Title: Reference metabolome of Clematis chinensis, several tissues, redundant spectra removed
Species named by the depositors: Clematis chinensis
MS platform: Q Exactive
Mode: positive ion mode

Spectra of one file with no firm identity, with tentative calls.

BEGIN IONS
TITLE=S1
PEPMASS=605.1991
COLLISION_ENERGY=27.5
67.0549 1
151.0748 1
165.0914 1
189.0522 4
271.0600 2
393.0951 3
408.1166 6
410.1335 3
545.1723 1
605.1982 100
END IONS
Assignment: Tentative composition C31H34NaO11+.
Fragment ions: m/z 605.1982 precursor; m/z 410.1335 C21H23NaO7+•; m/z 408.1166 C21H21NaO7+•; m/z 393.0951 C20H18NaO7+; m/z 271.0600 C15H11O5+; m/z 189.0522 C9H10NaO3+; m/z 165.0914 C10H13O2+; m/z 151.0748 C9H11O2+; m/z 67.0549 C5H7+
Chance of each structure for C31H34O11 [M+Na]+: buddlenol A, COc1cc(C(O)C(CO)Oc2c(OC)cc(C3Oc4c(OC)cc(C=CC=O)cc4C3CO)cc2OC)ccc1O, p=0.44; none of these, p=0.56

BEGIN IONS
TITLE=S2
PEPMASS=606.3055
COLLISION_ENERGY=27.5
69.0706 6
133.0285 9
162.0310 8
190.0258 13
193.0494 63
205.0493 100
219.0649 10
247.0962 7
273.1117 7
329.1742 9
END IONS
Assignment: Low-mass fragments fit 69.0706 C5H9+. Candidate ion formulas, none certain: C35H44NO8+ 0.44.

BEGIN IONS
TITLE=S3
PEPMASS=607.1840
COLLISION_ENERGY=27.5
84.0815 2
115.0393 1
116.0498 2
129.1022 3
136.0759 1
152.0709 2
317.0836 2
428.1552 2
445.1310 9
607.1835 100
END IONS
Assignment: Mass differences fit C6H10O5 to 445.1310. Low-mass fragments fit 152.0709 C8H10NO2+, 136.0759 C8H10NO+, 129.1022 C6H13N2O+, 116.0498 C8H6N+, 115.0393 C5H7O3+, 84.0815 C5H10N+. Often a marker: 84.0815 (lysine or pipecolate immonium); isomers are possible. Candidate ion formulas, none certain: C21H31N6O15+ 0.25.

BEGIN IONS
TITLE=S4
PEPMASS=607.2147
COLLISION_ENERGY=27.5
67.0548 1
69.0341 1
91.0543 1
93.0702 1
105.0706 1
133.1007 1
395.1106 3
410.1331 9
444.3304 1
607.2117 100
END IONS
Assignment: Low-mass fragments fit 133.1007 C10H13+, 105.0706 C8H9+, 93.0702 C7H9+, 91.0543 C7H7+, 69.0341 C4H5O+, 67.0548 C5H7+. Candidate ion formulas, none certain: C31H36NaO11+ 0.26.

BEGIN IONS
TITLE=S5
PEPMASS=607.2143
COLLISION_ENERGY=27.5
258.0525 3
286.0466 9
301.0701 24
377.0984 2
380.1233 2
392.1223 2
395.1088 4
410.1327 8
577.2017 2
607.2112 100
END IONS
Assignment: Candidate ion formulas, none certain: C28H35N2O13+ 0.09.

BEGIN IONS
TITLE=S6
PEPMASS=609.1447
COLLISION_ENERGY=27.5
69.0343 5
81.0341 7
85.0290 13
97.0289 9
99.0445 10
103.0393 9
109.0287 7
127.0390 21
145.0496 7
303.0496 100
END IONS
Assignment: [M+H]+ of C27H28O16; a weak lead is CC(O)(CC(=O)O)CC(=O)OCC1OC(Oc2c(-c3ccc(O)c(O)c3)oc3cc(O)cc(O)c3c2=O)C(O)C(O)C1O or something close to it.
Fragment ions: m/z 303.0496 C15H11O7+; m/z 145.0496 C6H9O4+; m/z 127.0390 C6H7O3+; m/z 109.0287 C6H5O2+; m/z 103.0393 C4H7O3+; m/z 99.0445 C5H7O2+; m/z 97.0289 C5H5O2+; m/z 85.0290 C4H5O2+; m/z 81.0341 C5H5O+; m/z 69.0343 C4H5O+
Chance of each structure for C27H28O16 [M+H]+: CC(O)(CC(=O)O)CC(=O)OCC1OC(Oc2c(-c3ccc(O)c(O)c3)oc3cc(O)cc(O)c3c2=O)C(O)C(O)C1O, p=0.34; none of these, p=0.66

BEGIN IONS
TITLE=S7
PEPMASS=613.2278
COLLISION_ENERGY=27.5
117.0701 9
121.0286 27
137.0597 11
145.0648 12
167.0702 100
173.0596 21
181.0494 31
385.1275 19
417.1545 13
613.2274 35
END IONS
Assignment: Tentative composition C32H37O12+.
Fragment ions: m/z 613.2274 precursor; m/z 417.1545 C22H25O8+ loss of C10H12O4; m/z 385.1275 C21H21O7+; m/z 181.0494 C9H9O4+; m/z 173.0596 C11H9O2+; m/z 167.0702 C9H11O3+; m/z 145.0648 C10H9O+; m/z 137.0597 C8H9O2+; m/z 121.0286 C7H5O2+; m/z 117.0701 C9H9+

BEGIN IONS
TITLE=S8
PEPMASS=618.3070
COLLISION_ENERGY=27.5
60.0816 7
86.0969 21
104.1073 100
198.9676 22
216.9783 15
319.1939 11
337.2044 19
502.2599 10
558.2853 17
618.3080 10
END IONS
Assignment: Mass differences fit C2H4O2 to 558.2853. Low-mass fragments fit 104.1073 C5H14NO+, 86.0969 C5H12N+, 60.0816 C3H10N+. Often a marker: 104.1073 (choline), 86.0969 (leucine or isoleucine immonium); isomers are possible.

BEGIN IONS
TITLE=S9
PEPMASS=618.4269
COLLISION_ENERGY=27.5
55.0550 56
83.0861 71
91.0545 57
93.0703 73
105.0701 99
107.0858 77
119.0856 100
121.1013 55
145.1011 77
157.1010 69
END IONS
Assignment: Low-mass fragments fit 157.1010 C12H13+, 145.1011 C11H13+, 121.1013 C9H13+, 119.0856 C9H11+, 107.0858 C8H11+, 105.0701 C8H9+, 93.0703 C7H9+, 91.0545 C7H7+, 83.0861 C6H11+, 55.0550 C4H7+. Often a marker: 91.0545 (benzyl or tropylium); isomers are possible. Candidate ion formulas, none certain: C38H56N3O4+ 0.22.

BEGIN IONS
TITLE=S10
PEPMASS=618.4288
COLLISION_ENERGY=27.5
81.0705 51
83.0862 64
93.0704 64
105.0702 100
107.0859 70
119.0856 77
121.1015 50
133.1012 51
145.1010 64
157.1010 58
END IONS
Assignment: Low-mass fragments fit 157.1010 C12H13+, 145.1010 C11H13+, 133.1012 C10H13+, 121.1015 C9H13+, 119.0856 C9H11+, 107.0859 C8H11+, 105.0702 C8H9+, 93.0704 C7H9+, 83.0862 C6H11+, 81.0705 C6H9+. Candidate ion formulas, none certain: C36H61NO5P+ 0.12.

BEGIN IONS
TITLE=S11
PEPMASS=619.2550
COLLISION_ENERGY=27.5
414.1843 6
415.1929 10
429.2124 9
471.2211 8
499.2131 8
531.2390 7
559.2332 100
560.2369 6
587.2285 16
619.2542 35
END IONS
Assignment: Mass differences fit CH4O to 587.2285, C2H4O2 to 559.2332.

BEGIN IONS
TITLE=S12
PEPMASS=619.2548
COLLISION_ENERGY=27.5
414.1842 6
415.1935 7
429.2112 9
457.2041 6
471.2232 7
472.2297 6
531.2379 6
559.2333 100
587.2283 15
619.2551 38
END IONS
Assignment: Mass differences fit CH4O to 587.2283, C2H4O2 to 559.2333.

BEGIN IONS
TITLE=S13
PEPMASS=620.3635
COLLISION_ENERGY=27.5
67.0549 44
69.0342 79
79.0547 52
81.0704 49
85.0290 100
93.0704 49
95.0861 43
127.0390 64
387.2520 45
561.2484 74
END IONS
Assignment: [M+NH4]+ of C30H50O12; a weak lead is CCC=CCC=CCC=CCCCCCCCC(=O)OCC1OC(CO)(OC2OC(CO)C(O)C(O)C2O)C(O)C1O or something close to it.
Fragment ions: m/z 127.0390 C6H7O3+; m/z 95.0861 C7H11+; m/z 93.0704 C7H9+; m/z 85.0290 C4H5O2+; m/z 81.0704 C6H9+; m/z 79.0547 C6H7+; m/z 69.0342 C4H5O+; m/z 67.0549 C5H7+
Chance of each structure for C30H50O12 [M+NH4]+: CCC=CCC=CCC=CCCCCCCCC(=O)OCC1OC(CO)(OC2OC(CO)C(O)C(O)C2O)C(O)C1O, p=0.07; CCC=CCC=CCC=CCCCCCCCC(=O)OCC1OC(OC2(CO)OC(CO)C(O)C2O)C(O)C(O)C1O, p=0.07; CCC=CCC=CCC=CCCCCCCCC(=O)OCC1(OC2OC(CO)C(O)C(O)C2O)OC(CO)C(O)C1O, p=0.07; none of these, p=0.79

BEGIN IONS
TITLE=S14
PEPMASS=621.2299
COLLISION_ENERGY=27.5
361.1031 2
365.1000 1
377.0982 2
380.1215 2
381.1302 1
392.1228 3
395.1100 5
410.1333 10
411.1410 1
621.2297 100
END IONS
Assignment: Tentative composition C32H38NaO11+.
Fragment ions: m/z 621.2297 precursor; m/z 411.1410 C21H24NaO7+; m/z 410.1333 C21H23NaO7+•; m/z 395.1100 C20H20NaO7+; m/z 392.1228 C21H21NaO6+•; m/z 381.1302 C20H22NaO6+; m/z 377.0982 C20H18NaO6+; m/z 365.1000 C19H18NaO6+
Chance of each structure for C32H38O11 [M+Na]+: COc1cc(C(OC)C(CO)Oc2c(OC)cc(C3OCC4C(c5ccc(O)c(OC)c5)OCC34)cc2OC)ccc1O, p=0.13; none of these, p=0.87

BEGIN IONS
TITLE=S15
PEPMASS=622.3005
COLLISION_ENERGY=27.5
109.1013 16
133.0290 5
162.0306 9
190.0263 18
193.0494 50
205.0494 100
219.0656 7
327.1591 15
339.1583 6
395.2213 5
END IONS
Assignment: Low-mass fragments fit 109.1013 C8H13+. Candidate ion formulas, none certain: C35H44NO9+ 0.43.
